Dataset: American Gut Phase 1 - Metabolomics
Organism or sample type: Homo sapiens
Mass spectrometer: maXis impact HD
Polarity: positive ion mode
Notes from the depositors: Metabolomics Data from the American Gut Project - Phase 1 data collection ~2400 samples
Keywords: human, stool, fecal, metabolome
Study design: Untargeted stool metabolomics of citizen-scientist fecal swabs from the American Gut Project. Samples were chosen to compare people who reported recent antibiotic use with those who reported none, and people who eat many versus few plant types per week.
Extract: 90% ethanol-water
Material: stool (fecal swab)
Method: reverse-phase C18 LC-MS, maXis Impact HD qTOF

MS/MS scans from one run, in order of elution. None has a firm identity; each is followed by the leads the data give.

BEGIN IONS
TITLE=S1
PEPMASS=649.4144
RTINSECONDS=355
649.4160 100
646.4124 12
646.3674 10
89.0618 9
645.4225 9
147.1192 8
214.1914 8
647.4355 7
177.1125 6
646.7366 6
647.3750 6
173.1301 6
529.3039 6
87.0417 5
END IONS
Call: Ion formula C31H62NaO12+; adduct and structure open. This ion alone may not settle the call.

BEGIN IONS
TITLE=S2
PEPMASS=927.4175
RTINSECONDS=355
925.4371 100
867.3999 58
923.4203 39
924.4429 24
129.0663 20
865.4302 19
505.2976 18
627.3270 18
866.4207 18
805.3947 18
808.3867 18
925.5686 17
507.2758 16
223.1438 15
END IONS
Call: Ion formula probably C43H68NaO20+. A better scan would help confirm this.

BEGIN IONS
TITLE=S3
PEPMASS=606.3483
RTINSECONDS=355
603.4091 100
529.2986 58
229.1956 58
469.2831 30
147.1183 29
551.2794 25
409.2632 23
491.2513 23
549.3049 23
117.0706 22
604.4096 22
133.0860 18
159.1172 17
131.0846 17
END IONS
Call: Ion formula probably C29H52NO12+. A better scan would help confirm this. (p = 0.78).
Peak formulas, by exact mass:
117.0706 = C9H9+
131.0846 = C10H11+
159.1172 = C12H15+
229.1956 = C17H25+
469.2831 = C28H39NO5+•
491.2513 = C26H37NO8+•
529.2986 = C27H45O10+ (C2H7NO2 lost)

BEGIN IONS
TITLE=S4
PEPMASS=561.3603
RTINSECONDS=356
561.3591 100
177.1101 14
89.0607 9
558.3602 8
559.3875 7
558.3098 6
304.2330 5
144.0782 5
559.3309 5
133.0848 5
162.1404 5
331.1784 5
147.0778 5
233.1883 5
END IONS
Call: Ion formula C27H54NaO10+; adduct and structure open. This ion alone may not settle the call.

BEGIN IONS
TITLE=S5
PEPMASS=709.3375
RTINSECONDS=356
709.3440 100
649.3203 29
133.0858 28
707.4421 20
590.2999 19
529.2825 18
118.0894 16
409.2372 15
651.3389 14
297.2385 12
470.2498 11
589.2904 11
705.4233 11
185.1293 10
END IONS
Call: Ion formula probably C34H54NaO14+. A better scan would help confirm this.

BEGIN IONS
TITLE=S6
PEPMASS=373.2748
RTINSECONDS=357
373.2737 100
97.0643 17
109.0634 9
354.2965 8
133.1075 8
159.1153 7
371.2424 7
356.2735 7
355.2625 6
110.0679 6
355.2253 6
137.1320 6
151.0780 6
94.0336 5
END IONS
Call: Ion formula probably C24H37O3+.

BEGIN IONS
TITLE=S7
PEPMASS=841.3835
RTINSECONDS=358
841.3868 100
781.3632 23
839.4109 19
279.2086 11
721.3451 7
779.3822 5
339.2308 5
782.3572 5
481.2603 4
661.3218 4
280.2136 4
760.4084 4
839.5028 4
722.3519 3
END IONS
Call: Ion formula probably C39H62NaO18+. This ion alone may not settle the call. (p = 0.75).
Peak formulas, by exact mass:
481.2603 = C20H42NaO11+
721.3451 = C37H53O14+
722.3519 = C37H54O14+•
779.3822 = C38H60NaO15+ (CH2O3 lost)
841.3868 = C39H62NaO18+ precursor

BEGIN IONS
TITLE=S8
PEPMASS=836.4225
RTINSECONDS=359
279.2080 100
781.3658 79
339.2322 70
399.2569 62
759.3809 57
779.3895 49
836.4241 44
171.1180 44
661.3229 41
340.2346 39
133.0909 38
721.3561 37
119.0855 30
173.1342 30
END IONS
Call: Ion formula probably C39H66NO18+. A better scan would help confirm this.

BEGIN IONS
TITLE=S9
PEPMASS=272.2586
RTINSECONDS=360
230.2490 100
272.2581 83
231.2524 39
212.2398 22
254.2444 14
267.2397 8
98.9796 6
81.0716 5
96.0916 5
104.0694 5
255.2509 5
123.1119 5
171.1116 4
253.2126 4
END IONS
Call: Ion formula C16H34NO2+; adduct and structure open. A better scan would help confirm this.

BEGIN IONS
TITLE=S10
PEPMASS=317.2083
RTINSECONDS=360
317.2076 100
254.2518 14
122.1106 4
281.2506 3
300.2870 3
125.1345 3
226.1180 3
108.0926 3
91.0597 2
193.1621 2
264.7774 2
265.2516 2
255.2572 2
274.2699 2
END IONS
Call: Ion formula C18H30NaO3+; adduct and structure open. This ion alone may not settle the call.

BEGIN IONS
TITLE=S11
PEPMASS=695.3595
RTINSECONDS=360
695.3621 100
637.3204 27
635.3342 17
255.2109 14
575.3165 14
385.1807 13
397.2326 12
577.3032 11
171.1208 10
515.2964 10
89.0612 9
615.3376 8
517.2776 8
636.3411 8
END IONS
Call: Ion formula C36H55O13+; adduct and structure open. A better scan would help confirm this.

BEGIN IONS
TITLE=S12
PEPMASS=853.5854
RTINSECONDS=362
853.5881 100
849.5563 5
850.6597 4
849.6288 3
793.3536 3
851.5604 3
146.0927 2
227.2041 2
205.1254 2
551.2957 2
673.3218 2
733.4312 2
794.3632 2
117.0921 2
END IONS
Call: Ion formula probably C42H86NaO15+. This ion alone may not settle the call.

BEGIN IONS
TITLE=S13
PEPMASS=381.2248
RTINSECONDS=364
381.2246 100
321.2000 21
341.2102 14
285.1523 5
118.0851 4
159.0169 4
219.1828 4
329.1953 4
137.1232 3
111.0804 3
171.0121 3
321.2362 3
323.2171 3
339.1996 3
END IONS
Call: Ion formula probably C19H34NaO6+. A better scan would help confirm this.

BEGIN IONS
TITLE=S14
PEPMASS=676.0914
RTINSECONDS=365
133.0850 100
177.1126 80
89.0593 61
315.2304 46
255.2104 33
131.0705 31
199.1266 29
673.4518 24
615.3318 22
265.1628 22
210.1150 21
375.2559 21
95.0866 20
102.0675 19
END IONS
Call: Fragments with one fitting formula: 131.0705 C6H11O3+, 89.0593 C4H9O2+. Often a marker: 89.0593 (polyethylene glycol unit); isomers are possible. No confident formula. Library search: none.

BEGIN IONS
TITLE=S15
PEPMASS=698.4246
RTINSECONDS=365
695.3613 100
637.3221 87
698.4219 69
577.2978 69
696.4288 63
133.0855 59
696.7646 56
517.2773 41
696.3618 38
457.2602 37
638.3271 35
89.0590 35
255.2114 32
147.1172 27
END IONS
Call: Fragments with one fitting formula: 147.1172 C11H15+, 89.0590 C4H9O2+. Often a marker: 89.0590 (polyethylene glycol unit); isomers are possible. No confident formula. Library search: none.

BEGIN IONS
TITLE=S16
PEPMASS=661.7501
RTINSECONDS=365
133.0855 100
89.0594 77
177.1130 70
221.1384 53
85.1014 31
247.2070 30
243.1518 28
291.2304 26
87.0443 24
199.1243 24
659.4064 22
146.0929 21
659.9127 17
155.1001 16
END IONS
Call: Fragments with one fitting formula: 89.0594 C4H9O2+, 87.0443 C4H7O2+, 85.1014 C6H13+. Often a marker: 89.0594 (polyethylene glycol unit); isomers are possible. No confident formula. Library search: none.

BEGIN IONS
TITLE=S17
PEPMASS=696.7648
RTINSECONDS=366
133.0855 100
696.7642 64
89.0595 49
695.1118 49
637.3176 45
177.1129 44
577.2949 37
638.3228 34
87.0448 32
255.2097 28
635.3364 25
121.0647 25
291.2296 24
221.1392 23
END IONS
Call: Fragments with one fitting formula: 89.0595 C4H9O2+, 87.0448 C4H7O2+. Often a marker: 89.0595 (polyethylene glycol unit); isomers are possible. No confident formula. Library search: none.

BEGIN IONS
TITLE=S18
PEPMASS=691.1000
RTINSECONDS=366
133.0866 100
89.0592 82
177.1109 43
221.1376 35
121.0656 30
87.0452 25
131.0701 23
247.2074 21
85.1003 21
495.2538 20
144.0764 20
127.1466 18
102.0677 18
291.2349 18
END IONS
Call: Fragments with one fitting formula: 89.0592 C4H9O2+, 85.1003 C6H13+. Often a marker: 89.0592 (polyethylene glycol unit); isomers are possible. No confident formula. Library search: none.

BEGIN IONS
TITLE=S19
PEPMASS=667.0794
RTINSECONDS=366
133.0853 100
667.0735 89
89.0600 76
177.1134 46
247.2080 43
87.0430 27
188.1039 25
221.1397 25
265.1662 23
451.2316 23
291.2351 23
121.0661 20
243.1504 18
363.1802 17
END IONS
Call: Fragments with one fitting formula: 89.0600 C4H9O2+, 87.0430 C4H7O2+. Often a marker: 89.0600 (polyethylene glycol unit); isomers are possible. No confident formula. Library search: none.

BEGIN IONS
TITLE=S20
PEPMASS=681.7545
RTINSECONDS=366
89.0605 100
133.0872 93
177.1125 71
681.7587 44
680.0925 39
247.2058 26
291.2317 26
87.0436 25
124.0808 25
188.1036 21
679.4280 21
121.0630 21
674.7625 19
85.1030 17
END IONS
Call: Fragments with one fitting formula: 89.0605 C4H9O2+, 87.0436 C4H7O2+. Often a marker: 89.0605 (polyethylene glycol unit); isomers are possible. No confident formula. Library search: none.

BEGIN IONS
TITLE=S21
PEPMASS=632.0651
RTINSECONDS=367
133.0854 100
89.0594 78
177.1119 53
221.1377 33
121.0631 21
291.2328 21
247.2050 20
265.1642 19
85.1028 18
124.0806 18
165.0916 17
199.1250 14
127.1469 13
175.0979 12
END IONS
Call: Fragments with one fitting formula: 165.0916 C10H13O2+, 127.1469 C9H19+, 89.0594 C4H9O2+. Often a marker: 89.0594 (polyethylene glycol unit); isomers are possible. No confident formula. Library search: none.

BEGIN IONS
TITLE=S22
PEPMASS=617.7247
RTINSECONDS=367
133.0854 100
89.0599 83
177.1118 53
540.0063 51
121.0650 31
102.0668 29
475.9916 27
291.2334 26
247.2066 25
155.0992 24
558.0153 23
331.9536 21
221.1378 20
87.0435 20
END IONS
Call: Fragments with one fitting formula: 121.0650 C8H9O+, 89.0599 C4H9O2+, 87.0435 C4H7O2+. Often a marker: 89.0599 (polyethylene glycol unit); isomers are possible. No confident formula. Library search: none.

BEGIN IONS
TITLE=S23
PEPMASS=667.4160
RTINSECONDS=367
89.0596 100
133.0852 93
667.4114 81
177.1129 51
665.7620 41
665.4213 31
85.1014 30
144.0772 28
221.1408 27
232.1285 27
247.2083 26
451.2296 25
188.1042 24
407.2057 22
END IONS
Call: Fragments with one fitting formula: 89.0596 C4H9O2+, 85.1014 C6H13+. Often a marker: 89.0596 (polyethylene glycol unit); isomers are possible. No confident formula. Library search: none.

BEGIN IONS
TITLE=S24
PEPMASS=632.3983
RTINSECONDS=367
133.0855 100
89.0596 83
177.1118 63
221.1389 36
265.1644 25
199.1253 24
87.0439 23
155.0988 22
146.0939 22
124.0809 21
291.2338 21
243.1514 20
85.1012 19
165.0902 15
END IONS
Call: Ion formula probably C32H58NO11+. A better scan would help confirm this. (p = 0.84).
Peak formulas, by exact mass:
85.1012 = C6H13+
87.0439 = C4H7O2+
89.0596 = C4H9O2+
165.0902 = C10H13O2+
221.1389 = C10H21O5+
265.1644 = C12H25O6+

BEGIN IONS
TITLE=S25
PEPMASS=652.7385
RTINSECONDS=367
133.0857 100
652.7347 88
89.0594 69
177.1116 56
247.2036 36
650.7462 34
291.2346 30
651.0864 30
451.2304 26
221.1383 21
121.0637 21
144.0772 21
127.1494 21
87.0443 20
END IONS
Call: Fragments with one fitting formula: 89.0594 C4H9O2+, 87.0443 C4H7O2+. Often a marker: 89.0594 (polyethylene glycol unit); isomers are possible. No confident formula. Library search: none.

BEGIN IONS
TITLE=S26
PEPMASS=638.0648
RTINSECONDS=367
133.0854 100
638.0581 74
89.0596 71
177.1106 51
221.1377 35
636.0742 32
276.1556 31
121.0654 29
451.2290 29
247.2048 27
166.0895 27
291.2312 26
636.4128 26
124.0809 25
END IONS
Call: Fragments with one fitting formula: 121.0654 C8H9O+, 89.0596 C4H9O2+. Often a marker: 89.0596 (polyethylene glycol unit); isomers are possible. No confident formula. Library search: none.

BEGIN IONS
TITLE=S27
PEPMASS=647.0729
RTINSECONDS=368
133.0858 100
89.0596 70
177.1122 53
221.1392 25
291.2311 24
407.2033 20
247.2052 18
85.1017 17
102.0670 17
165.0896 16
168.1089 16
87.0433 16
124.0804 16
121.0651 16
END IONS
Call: Fragments with one fitting formula: 121.0651 C8H9O+, 89.0596 C4H9O2+, 87.0433 C4H7O2+, 85.1017 C6H13+. Often a marker: 89.0596 (polyethylene glycol unit); isomers are possible. No confident formula. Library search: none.

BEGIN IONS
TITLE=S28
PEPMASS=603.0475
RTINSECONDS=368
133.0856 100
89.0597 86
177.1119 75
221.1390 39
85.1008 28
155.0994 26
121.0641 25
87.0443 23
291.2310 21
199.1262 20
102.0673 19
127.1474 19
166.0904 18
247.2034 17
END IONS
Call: Fragments with one fitting formula: 127.1474 C9H19+, 89.0597 C4H9O2+, 87.0443 C4H7O2+, 85.1008 C6H13+. Often a marker: 89.0597 (polyethylene glycol unit); isomers are possible. No confident formula. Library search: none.

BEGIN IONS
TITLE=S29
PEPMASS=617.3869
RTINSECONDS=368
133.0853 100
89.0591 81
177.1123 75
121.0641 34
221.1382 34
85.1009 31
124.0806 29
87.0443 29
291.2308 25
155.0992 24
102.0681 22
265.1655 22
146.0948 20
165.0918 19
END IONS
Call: Fragments with one fitting formula: 89.0591 C4H9O2+, 87.0443 C4H7O2+, 85.1009 C6H13+. Often a marker: 89.0591 (polyethylene glycol unit); isomers are possible. No confident formula. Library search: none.
